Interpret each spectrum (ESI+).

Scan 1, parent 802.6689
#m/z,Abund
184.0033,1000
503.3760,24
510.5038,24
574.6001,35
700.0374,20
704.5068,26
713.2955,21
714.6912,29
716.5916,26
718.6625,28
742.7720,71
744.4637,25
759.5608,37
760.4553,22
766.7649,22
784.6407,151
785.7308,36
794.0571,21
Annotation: Ion formula probably C46H93NO7P+. A better scan would help confirm this. RT = 90.0 min

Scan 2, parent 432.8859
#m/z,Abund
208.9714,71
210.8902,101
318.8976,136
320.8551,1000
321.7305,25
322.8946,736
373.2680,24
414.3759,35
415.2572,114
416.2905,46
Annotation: Reads as inorganic or metal-containing ion. A better scan would help confirm this. Estimated probability 0.78. RT = 90.0 min

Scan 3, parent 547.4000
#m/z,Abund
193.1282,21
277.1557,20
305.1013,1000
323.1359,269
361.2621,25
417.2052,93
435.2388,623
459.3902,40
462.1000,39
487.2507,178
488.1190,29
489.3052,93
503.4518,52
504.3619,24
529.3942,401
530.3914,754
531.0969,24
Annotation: The ion is C33H55O6+. A better scan would help confirm this. Some main peaks are unassigned, so the spectrum may be mixed. RT = 90.0 min

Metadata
Organism: Homo sapiens
MS platform: LTQ Orbitrap Velos
Preparation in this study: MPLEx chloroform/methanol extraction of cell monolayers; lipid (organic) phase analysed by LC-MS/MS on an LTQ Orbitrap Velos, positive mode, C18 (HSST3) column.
Sample metadata: strain: Calu-3; material: cultured lung cells, lipid extract; time: 36 h; extract: MPLEx chloroform/methanol, organic phase (lipids); method: lipidomics LC-MS/MS, positive mode, C18 column, LTQ Orbitrap Velos; treatment: mock infection
Data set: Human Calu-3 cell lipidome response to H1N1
Tags: omics, lipidomics, H7N9
Repository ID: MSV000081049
